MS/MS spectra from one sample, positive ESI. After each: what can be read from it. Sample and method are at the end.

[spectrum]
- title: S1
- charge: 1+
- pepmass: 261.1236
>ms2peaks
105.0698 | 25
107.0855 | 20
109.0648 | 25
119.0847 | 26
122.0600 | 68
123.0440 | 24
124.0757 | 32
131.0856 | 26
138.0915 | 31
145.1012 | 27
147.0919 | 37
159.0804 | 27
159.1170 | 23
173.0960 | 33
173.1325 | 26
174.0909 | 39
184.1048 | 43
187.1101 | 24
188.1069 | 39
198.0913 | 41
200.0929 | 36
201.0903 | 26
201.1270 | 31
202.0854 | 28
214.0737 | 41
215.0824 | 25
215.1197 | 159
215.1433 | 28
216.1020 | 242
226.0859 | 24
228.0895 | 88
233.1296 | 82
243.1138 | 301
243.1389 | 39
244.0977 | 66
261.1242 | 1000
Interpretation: Likely formula C14H16N2O3 ([M+H]+, ion C14H17N2O3+). RT 343 s.
Peak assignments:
m/z 105.0698 C8H9+
m/z 107.0855 C8H11+
m/z 109.0648 C7H9O+
m/z 119.0847 C9H11+
m/z 122.0600 C7H8NO+
m/z 123.0440 C7H7O2+
m/z 124.0757 C7H10NO+
m/z 131.0856 C10H11+
m/z 138.0915 C8H12NO+
m/z 145.1012 C11H13+
m/z 147.0919 C9H11N2+
m/z 159.0804 C11H11O+
m/z 159.1170 C12H15+
m/z 173.0960 C12H13O+
m/z 173.1325 C13H17+
m/z 174.0909 C11H12NO+
m/z 188.1069 C12H14NO+
m/z 198.0913 C13H12NO+
m/z 201.0903 C13H13O2+
m/z 202.0854 C12H12NO2+
m/z 214.0737 C12H10N2O2+•
m/z 215.0824 C12H11N2O2+
m/z 216.1020 C13H14NO2+
m/z 226.0859 C14H12NO2+
m/z 228.0895 C13H12N2O2+•
m/z 244.0977 C14H14NO3+
m/z 261.1242 C14H17N2O3+ (precursor)

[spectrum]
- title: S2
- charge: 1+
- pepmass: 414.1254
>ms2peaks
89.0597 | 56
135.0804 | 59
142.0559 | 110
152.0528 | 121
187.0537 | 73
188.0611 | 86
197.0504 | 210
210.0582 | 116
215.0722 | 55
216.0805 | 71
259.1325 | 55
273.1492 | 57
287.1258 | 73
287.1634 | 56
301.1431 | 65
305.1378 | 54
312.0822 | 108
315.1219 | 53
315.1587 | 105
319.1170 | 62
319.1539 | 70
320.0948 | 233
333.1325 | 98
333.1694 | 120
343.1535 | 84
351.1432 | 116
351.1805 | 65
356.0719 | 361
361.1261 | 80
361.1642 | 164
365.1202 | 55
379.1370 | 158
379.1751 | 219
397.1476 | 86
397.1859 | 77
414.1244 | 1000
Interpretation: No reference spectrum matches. No formula scored well. Fragments with one fitting formula: 135.0804 C9H11O+, 89.0597 C4H9O2+. RT 344 s.

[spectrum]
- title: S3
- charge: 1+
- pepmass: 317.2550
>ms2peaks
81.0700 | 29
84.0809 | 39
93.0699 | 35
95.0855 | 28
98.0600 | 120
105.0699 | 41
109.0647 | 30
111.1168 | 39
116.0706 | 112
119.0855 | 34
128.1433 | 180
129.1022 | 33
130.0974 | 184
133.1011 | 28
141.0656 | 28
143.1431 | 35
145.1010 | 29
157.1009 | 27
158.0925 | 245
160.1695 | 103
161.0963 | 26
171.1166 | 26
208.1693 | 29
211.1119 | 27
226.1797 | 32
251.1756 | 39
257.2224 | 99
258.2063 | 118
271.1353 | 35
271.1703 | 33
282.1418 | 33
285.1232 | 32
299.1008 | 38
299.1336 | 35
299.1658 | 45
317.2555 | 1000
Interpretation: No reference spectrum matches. Ranked ion formulas (unconfirmed): C15H33N4O3+ (score 0.35, explains 82%). Fragments with one fitting formula: 160.1695 C9H22NO+, 158.0925 C6H12N3O2+, 143.1431 C9H19O+, 130.0974 C5H12N3O+, 129.1022 C6H13N2O+, 128.1433 C8H18N+, 116.0706 C5H10NO2+, 111.1168 C8H15+, 109.0647 C7H9O+, 105.0699 C8H9+, 98.0600 C5H8NO+, 95.0855 C7H11+, 93.0699 C7H9+, 84.0809 C5H10N+, 81.0700 C6H9+. RT 344 s.

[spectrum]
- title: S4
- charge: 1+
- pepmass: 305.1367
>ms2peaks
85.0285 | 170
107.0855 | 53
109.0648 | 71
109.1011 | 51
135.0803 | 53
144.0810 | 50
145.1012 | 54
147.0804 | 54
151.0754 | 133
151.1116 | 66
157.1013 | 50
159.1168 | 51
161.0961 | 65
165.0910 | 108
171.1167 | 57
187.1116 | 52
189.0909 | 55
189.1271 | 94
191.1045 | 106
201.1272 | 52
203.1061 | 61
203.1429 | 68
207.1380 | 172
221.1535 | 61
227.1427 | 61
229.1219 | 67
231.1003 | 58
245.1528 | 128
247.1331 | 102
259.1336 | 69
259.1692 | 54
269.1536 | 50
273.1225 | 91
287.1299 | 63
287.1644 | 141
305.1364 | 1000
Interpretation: Ion formula probably C15H22NaO5+. This ion alone may not settle the call. RT 351 s.
Peak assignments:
m/z 85.0285 C4H5O2+
m/z 107.0855 C8H11+
m/z 109.0648 C7H9O+
m/z 109.1011 C8H13+
m/z 135.0803 C9H11O+
m/z 145.1012 C11H13+
m/z 147.0804 C10H11O+
m/z 151.0754 C9H11O2+
m/z 151.1116 C10H15O+
m/z 157.1013 C12H13+
m/z 159.1168 C12H15+
m/z 161.0961 C11H13O+
m/z 165.0910 C10H13O2+
m/z 171.1167 C13H15+
m/z 187.1116 C13H15O+
m/z 189.0909 C12H13O2+
m/z 189.1271 C13H17O+
m/z 191.1045 C10H16NaO2+
m/z 201.1272 C14H17O+
m/z 203.1061 C13H15O2+
m/z 203.1429 C14H19O+
m/z 207.1380 C13H19O2+
m/z 221.1535 C14H21O2+
m/z 229.1219 C15H17O2+
m/z 247.1331 C15H19O3+
m/z 305.1364 C15H22NaO5+ (precursor)

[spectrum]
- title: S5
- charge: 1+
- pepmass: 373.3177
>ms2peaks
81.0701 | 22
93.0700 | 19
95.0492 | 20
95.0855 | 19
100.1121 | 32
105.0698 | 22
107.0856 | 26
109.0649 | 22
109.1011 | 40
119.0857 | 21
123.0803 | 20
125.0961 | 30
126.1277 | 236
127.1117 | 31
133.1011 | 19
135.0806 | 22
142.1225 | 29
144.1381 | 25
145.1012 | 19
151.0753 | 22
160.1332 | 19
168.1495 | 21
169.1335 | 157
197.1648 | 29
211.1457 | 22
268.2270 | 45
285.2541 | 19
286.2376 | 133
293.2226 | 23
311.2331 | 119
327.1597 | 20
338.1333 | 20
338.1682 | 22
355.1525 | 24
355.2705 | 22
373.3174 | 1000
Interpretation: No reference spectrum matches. Ranked ion formulas (unconfirmed): C19H41N4O3+ (score 0.24, explains 78%). Fragments with one fitting formula: 169.1335 C9H17N2O+, 168.1495 C9H18N3+, 160.1332 C8H18NO2+, 151.0753 C9H11O2+, 145.1012 C11H13+, 144.1381 C8H18NO+, 142.1225 C8H16NO+, 135.0806 C9H11O+, 133.1011 C10H13+, 127.1117 C8H15O+, 126.1277 C8H16N+, 125.0961 C8H13O+, 123.0803 C8H11O+, 119.0857 C9H11+, 109.1011 C8H13+, 109.0649 C7H9O+, 107.0856 C8H11+, 105.0698 C8H9+, 100.1121 C6H14N+, 95.0855 C7H11+, 95.0492 C6H7O+, 93.0700 C7H9+, 81.0701 C6H9+. RT 353 s.

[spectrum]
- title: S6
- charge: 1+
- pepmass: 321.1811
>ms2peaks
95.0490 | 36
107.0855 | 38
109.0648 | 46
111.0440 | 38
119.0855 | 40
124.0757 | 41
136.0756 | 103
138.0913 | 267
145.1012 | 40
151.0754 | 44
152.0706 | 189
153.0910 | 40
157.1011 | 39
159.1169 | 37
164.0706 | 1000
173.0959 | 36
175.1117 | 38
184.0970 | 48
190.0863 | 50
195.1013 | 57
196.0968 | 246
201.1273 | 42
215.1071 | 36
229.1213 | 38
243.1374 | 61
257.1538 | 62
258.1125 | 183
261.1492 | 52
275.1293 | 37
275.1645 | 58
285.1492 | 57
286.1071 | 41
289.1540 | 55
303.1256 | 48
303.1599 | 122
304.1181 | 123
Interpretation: Ion formula probably C17H25N2O4+. RT 355 s.
Peak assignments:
m/z 109.0648 C7H9O+
m/z 124.0757 C7H10NO+
m/z 136.0756 C8H10NO+
m/z 138.0913 C8H12NO+
m/z 145.1012 C11H13+
m/z 151.0754 C9H11O2+
m/z 152.0706 C8H10NO2+
m/z 164.0706 C9H10NO2+
m/z 184.0970 C9H14NO3+
m/z 190.0863 C11H12NO2+
m/z 195.1013 C11H15O3+
m/z 196.0968 C10H14NO3+
m/z 201.1273 C14H17O+
m/z 243.1374 C16H19O2+
m/z 258.1125 C15H16NO3+
m/z 261.1492 C16H21O3+
m/z 289.1540 C16H21N2O3+

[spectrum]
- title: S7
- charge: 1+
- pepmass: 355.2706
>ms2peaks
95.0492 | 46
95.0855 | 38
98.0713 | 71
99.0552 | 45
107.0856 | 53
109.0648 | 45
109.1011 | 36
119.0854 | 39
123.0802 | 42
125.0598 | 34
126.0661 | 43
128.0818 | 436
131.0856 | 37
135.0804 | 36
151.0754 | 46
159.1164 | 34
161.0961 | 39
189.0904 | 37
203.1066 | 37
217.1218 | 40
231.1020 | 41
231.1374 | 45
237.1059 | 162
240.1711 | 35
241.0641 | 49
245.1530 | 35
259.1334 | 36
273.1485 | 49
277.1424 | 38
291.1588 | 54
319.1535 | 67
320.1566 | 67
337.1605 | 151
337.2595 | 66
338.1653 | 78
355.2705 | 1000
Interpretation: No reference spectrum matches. No formula scored well. Neutral losses: H2O to 337.2595. Fragments with one fitting formula: 159.1164 C12H15+, 151.0754 C9H11O2+, 135.0804 C9H11O+, 131.0856 C10H11+, 128.0818 C5H10N3O+, 126.0661 C5H8N3O+, 125.0598 C7H9O2+, 123.0802 C8H11O+, 119.0854 C9H11+, 109.1011 C8H13+, 109.0648 C7H9O+, 107.0856 C8H11+, 99.0552 C4H7N2O+, 98.0713 C4H8N3+, 95.0855 C7H11+, 95.0492 C6H7O+. RT 356 s.

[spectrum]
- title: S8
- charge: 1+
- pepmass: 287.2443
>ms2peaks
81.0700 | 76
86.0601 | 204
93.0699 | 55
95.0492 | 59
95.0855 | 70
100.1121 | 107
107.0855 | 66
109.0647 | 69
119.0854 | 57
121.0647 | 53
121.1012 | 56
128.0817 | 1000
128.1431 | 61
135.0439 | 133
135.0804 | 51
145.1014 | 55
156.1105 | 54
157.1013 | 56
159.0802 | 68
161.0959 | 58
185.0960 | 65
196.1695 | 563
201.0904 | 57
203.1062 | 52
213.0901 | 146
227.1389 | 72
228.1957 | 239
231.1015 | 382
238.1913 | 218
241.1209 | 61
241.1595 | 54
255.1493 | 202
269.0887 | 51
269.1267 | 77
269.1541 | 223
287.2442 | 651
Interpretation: Likely formula C14H30N4O2 ([M+H]+, ion C14H31N4O2+). This scan alone may not settle the call. RT 358 s.
Peak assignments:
m/z 81.0700 C6H9+
m/z 86.0601 C4H8NO+
m/z 93.0699 C7H9+
m/z 95.0492 C6H7O+
m/z 95.0855 C7H11+
m/z 100.1121 C6H14N+
m/z 107.0855 C8H11+
m/z 109.0647 C7H9O+
m/z 119.0854 C9H11+
m/z 121.0647 C8H9O+
m/z 121.1012 C9H13+
m/z 128.0817 C5H10N3O+
m/z 128.1431 C8H18N+
m/z 135.0439 C8H7O2+
m/z 135.0804 C9H11O+
m/z 145.1014 C11H13+
m/z 157.1013 C12H13+
m/z 196.1695 C12H22NO+
m/z 228.1957 C13H26NO2+
m/z 238.1913 C13H24N3O+
m/z 287.2442 C14H31N4O2+ (precursor)

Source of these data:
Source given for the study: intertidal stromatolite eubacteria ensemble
Instrument: Q Exactive
This injection: setting: marine water; method: C18 reverse phase, positive ESI, Q Exactive; site: S9; extract: methanol (100%); material: pool water (dissolved organic matter)
Data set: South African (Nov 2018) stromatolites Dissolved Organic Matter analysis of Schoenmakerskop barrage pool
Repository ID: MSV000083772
